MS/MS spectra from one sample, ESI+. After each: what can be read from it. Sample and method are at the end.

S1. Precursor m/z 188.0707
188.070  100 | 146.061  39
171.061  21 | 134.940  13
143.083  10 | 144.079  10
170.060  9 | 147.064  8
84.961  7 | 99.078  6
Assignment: Neutral losses: H2O to 170.060, C2H2O to 146.061. Ion formula C11H10NO2+; adduct and structure open. Observed at 1.1 min.

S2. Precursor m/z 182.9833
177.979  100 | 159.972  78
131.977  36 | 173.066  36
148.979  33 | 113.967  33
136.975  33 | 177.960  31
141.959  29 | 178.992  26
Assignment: Likely inorganic or metal-containing ion. This scan alone may not settle the call. Confidence 0.51. Observed at 1.1 min.

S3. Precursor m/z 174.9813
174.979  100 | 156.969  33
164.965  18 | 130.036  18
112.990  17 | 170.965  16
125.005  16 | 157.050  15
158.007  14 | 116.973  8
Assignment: Likely inorganic or metal-containing ion. This scan alone may not settle the call. Confidence 0.76. Observed at 1.1 min.

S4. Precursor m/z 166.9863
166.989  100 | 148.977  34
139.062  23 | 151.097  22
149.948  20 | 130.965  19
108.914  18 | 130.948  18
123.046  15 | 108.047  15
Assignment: Likely inorganic or metal-containing ion. This scan alone may not settle the call. Confidence 0.71. Observed at 1.1 min.

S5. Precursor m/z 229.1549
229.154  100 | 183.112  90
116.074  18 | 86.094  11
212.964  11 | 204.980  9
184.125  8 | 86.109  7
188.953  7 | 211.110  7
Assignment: Neutral losses: C2H6O to 183.112. Ion C11H21N2O3+, likely [M+H]+ of C11H20N2O3; structure open. Class: Carboxylic acids and derivatives. This scan alone may not settle the call. Confidence 0.91. Observed at 1.1 min.

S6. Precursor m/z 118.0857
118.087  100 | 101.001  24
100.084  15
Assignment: Best ion formula, uncertain: C5H12NO2+. This scan alone may not settle the call. Observed at 1.2 min.

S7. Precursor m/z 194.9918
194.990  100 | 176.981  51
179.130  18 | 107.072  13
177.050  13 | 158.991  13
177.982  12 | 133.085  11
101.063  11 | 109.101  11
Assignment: Neutral losses: H2O to 176.981. Ion formula C6H4NaO6+; adduct and structure open. This scan alone may not settle the call. Observed at 1.2 min.

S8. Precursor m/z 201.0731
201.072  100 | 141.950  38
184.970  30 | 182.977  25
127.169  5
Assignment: Likely inorganic or metal-containing ion. This scan alone may not settle the call. Confidence 0.76. Observed at 1.2 min.

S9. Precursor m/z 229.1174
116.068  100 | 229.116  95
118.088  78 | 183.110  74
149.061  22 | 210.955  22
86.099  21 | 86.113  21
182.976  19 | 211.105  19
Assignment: Neutral losses: CH2O2 to 183.110. Ion formula C10H17N2O4+; adduct and structure open. This scan alone may not settle the call. Observed at 1.2 min.

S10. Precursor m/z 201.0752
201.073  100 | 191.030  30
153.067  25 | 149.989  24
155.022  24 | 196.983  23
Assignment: Likely inorganic or metal-containing ion. This scan alone may not settle the call. Confidence 0.68. Observed at 1.3 min.

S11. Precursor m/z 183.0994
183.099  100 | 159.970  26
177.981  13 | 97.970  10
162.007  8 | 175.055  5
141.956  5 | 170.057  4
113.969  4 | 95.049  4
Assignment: Likely inorganic or metal-containing ion. This scan alone may not settle the call. Confidence 0.74. Observed at 1.3 min.

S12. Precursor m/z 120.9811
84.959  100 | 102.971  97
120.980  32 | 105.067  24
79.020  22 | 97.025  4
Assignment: Neutral losses: H2O to 102.971, 2 H2O to 84.959. No formula scored well. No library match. Observed at 1.4 min.

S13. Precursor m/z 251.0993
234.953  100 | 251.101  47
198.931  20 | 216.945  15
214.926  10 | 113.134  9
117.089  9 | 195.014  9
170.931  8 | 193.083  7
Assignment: Best ion formula, uncertain: C10H16N2NaO4+. This ion alone may not settle the call. Much of the strong signal is not assigned to this ion. Observed at 1.4 min.

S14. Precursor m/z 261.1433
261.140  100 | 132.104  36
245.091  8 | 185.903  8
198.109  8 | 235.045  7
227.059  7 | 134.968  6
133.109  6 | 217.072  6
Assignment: No formula scored well. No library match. Observed at 1.5 min.

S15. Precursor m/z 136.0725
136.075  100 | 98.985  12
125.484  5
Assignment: Best ion formula, uncertain: C6H11NNaO+. This ion alone may not settle the call. Observed at 1.5 min.

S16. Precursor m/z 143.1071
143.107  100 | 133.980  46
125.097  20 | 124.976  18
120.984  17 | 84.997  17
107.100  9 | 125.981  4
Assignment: Neutral losses: H2O to 125.097. Ion C8H15O2+, likely [M+H]+ of C8H14O2; structure open. Observed at 1.5 min.

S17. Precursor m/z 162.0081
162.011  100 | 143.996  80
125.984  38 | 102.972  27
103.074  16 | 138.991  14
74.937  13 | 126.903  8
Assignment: Likely inorganic or metal-containing ion. This scan alone may not settle the call. Confidence 0.76. Observed at 1.5 min.

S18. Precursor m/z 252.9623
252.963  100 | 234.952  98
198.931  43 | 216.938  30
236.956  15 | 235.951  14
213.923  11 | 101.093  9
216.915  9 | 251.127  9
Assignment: Likely inorganic or metal-containing ion. Confidence 0.80. Observed at 1.5 min.

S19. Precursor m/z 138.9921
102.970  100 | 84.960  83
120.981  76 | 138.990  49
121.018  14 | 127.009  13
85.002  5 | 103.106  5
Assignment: Probably not a sample metabolite as such: calcium adduct ion, CaCH7O5+. Confidence 0.79. Observed at 1.6 min.

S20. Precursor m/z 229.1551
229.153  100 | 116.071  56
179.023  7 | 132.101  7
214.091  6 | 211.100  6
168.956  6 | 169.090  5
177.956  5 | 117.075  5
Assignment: Ion C11H21N2O3+, likely [M+H]+ of C11H20N2O3; structure open. Class: Carboxylic acids and derivatives. Confidence 0.84. Observed at 1.6 min.

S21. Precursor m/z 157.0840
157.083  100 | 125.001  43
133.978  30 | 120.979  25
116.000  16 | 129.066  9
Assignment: Best ion formula, uncertain: C6H14NaO3+. This scan alone may not settle the call. Observed at 1.7 min.

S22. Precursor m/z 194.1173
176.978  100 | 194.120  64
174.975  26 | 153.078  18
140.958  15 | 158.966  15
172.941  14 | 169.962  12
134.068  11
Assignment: Ion formula C11H16NO2+; adduct and structure open. This scan alone may not settle the call. Much of the strong signal is not assigned to this ion. Observed at 1.7 min.

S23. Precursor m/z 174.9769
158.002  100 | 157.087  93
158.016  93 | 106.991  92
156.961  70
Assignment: Likely inorganic or metal-containing ion. This scan alone may not settle the call. Confidence 0.74. Observed at 1.7 min.

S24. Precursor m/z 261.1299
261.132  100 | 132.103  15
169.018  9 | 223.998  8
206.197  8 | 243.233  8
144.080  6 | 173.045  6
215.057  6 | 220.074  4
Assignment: Best ion formula, uncertain: C10H22NaO6+. This ion alone may not settle the call. Observed at 1.7 min.

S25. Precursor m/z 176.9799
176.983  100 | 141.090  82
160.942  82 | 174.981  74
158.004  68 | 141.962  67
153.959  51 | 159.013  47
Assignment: Likely inorganic or metal-containing ion. This scan alone may not settle the call. Confidence 0.77. Observed at 1.7 min.

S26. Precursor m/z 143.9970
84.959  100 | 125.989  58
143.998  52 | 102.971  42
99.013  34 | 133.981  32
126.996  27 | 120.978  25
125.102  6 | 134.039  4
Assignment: Likely inorganic or metal-containing ion. Confidence 0.80. Observed at 1.7 min.

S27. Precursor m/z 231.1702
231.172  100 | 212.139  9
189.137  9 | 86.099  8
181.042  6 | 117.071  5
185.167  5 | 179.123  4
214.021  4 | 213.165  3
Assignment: Best ion formula, uncertain: C11H23N2O3+. This scan alone may not settle the call. Observed at 1.8 min.

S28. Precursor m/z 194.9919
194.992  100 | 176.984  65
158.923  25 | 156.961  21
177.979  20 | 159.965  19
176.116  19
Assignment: Ion formula C6H4NaO6+; adduct and structure open. This scan alone may not settle the call. Observed at 1.8 min.

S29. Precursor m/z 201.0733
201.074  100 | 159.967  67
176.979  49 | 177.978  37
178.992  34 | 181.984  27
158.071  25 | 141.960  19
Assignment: Likely inorganic or metal-containing ion. This scan alone may not settle the call. Confidence 0.72. Observed at 1.8 min.

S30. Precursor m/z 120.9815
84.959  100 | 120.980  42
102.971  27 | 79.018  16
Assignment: Likely inorganic or metal-containing ion. This scan alone may not settle the call. Confidence 0.78. Observed at 1.9 min.

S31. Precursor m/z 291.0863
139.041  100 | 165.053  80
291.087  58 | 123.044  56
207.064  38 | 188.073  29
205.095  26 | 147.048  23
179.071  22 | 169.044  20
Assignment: Ion C15H15O6+, likely [M+H]+ of C15H14O6; structure open. Class: Flavonoids. Confidence 0.82. Observed at 1.9 min.
Ranked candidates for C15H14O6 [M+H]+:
- epicatechin, Oc1cc(O)c2c(c1)OC(c1ccc(O)c(O)c1)C(O)C2 (0.29)
- 3`,4,4`,5,7-Pentahydroxyflavan, Oc1cc(O)c2c(c1)OC(c1ccc(O)c(O)c1)CC2O (0.08)
- 2-(2,3-dihydroxyphenyl)-3,4-dihydro-2H-chromene-3,5,7-triol, Oc1cc(O)c2c(c1)OC(c1cccc(O)c1O)C(O)C2 (0.06)
- not listed (0.57)

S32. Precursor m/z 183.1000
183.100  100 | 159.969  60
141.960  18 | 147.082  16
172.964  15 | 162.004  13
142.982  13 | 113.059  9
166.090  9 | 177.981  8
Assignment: Best ion formula, uncertain: C10H15O3+. This scan alone may not settle the call. Observed at 1.9 min.

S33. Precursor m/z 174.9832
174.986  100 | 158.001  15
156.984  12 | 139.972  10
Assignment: Probably not a sample metabolite as such: iron adduct ion, FeC6H8ONa+. This scan alone may not settle the call. Confidence 0.71. Observed at 2.0 min.

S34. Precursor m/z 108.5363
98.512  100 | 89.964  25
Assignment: Likely inorganic or metal-containing ion. This scan alone may not settle the call. Confidence 0.78. Observed at 2.0 min.

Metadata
Organism: Homo sapiens
Acquired on: maXis
Preparation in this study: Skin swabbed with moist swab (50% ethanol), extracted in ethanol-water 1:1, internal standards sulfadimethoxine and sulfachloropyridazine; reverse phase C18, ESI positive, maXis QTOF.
Clinical group: healthy
Extract: ethanol-water 1:1
Method: C18 reverse phase, ESI positive, maXis
Material: facial skin swab
Data set: Shiseido skin samples
Tags: skin, beauty products
MassIVE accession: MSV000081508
